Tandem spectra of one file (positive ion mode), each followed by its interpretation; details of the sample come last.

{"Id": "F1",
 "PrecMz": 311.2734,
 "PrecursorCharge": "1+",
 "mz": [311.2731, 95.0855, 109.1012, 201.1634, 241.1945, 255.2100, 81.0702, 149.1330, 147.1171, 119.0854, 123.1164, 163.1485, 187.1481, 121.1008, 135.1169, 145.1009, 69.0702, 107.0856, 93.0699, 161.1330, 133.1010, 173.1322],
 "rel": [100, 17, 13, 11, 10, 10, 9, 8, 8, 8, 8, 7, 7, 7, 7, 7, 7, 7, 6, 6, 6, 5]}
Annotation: Tentative composition C23H35+. Another ion of the same compound would help confirm this. (p = 0.90). tR 495 s.
Annotated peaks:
  m/z 69.0702 C5H9+
  m/z 81.0702 C6H9+
  m/z 93.0699 C7H9+
  m/z 95.0855 C7H11+
  m/z 107.0856 C8H11+
  m/z 109.1012 C8H13+
  m/z 119.0854 C9H11+
  m/z 121.1008 C9H13+
  m/z 123.1164 C9H15+
  m/z 133.1010 C10H13+
  m/z 135.1169 C10H15+
  m/z 145.1009 C11H13+
  m/z 147.1171 C11H15+
  m/z 149.1330 C11H17+
  m/z 161.1330 C12H17+
  m/z 163.1485 C12H19+
  m/z 173.1322 C13H17+
  m/z 187.1481 C14H19+
  m/z 201.1634 C15H21+
  m/z 241.1945 C18H25+ loss of C5H10
  m/z 255.2100 C19H27+ loss of C4H8
  m/z 311.2731 C23H35+ precursor

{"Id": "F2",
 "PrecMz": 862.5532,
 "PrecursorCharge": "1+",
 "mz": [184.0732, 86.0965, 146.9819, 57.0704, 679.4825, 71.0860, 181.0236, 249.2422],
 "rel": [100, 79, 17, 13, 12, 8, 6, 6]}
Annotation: By mass alone: 86.0965 C5H12N+, 71.0860 C5H11+. No confident formula. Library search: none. tR 497 s.

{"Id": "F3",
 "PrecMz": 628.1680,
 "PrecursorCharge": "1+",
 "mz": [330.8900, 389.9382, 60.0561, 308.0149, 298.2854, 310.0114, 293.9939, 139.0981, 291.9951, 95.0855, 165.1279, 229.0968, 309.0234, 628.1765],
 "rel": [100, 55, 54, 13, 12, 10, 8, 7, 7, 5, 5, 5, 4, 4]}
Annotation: By mass alone: 139.0981 C6H11N4+, 95.0855 C7H11+. No confident formula. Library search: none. tR 498 s.

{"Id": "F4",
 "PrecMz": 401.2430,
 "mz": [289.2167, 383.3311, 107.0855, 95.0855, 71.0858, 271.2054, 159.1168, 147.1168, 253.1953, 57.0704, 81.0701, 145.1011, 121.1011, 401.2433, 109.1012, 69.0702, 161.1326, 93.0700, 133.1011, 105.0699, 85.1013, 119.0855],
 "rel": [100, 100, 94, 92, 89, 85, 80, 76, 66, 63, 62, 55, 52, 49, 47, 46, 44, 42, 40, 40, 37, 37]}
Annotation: C19H39NaO5P+; most likely C19H39O5P as [M+Na]+. No structure assigned. Another ion of the same compound would help confirm this. (p = 0.74). tR 504 s.
Annotated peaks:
  m/z 57.0704 C4H9+
  m/z 69.0702 C5H9+
  m/z 71.0858 C5H11+
  m/z 81.0701 C6H9+
  m/z 85.1013 C6H13+
  m/z 93.0700 C7H9+
  m/z 95.0855 C7H11+
  m/z 105.0699 C8H9+
  m/z 107.0855 C8H11+
  m/z 109.1012 C8H13+
  m/z 119.0855 C9H11+
  m/z 121.1011 C9H13+
  m/z 133.1011 C10H13+
  m/z 145.1011 C11H13+
  m/z 147.1168 C11H15+
  m/z 159.1168 C12H15+
  m/z 161.1326 C12H17+
  m/z 289.2167 C19H29O2+
  m/z 401.2433 C19H39NaO5P+ precursor

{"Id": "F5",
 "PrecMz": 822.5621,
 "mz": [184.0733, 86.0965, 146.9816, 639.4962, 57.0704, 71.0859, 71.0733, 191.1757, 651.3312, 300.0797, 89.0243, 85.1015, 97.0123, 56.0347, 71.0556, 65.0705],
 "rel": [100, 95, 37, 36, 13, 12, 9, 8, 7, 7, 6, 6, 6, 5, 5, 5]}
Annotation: By mass alone: 86.0965 C5H12N+, 85.1015 C6H13+, 71.0859 C5H11+. No confident formula. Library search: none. tR 509 s.

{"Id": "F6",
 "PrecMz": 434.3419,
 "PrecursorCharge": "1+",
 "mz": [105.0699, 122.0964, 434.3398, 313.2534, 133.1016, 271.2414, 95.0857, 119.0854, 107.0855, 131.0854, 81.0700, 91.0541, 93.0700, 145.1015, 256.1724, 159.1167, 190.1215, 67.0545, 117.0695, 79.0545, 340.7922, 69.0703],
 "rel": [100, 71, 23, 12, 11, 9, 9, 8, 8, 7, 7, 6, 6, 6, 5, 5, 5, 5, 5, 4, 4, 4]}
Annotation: C30H44NO+; most likely C30H43NO as [M+H]+. No structure assigned. Class: Fatty Acyls. (p = 0.83). tR 520 s.
Annotated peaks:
  m/z 67.0545 C5H7+
  m/z 69.0703 C5H9+
  m/z 79.0545 C6H7+
  m/z 81.0700 C6H9+
  m/z 91.0541 C7H7+
  m/z 93.0700 C7H9+
  m/z 95.0857 C7H11+
  m/z 105.0699 C8H9+
  m/z 107.0855 C8H11+
  m/z 117.0695 C9H9+
  m/z 119.0854 C9H11+
  m/z 122.0964 C8H12N+
  m/z 131.0854 C10H11+
  m/z 133.1016 C10H13+
  m/z 145.1015 C11H13+
  m/z 159.1167 C12H15+
  m/z 271.2414 C20H31+
  m/z 313.2534 C22H33O+
  m/z 434.3398 C30H44NO+ precursor

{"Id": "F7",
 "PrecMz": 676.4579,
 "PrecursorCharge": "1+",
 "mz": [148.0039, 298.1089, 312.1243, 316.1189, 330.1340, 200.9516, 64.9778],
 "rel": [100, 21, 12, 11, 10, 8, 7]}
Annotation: Tentative composition C37H67NNaO6S+. (p = 0.52). tR 528 s.
Annotated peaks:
  m/z 298.1089 C12H21NNaO4S+
  m/z 312.1243 C13H23NNaO4S+

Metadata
Source given for the study: environmental samples
Instrument: Q Exactive
Method: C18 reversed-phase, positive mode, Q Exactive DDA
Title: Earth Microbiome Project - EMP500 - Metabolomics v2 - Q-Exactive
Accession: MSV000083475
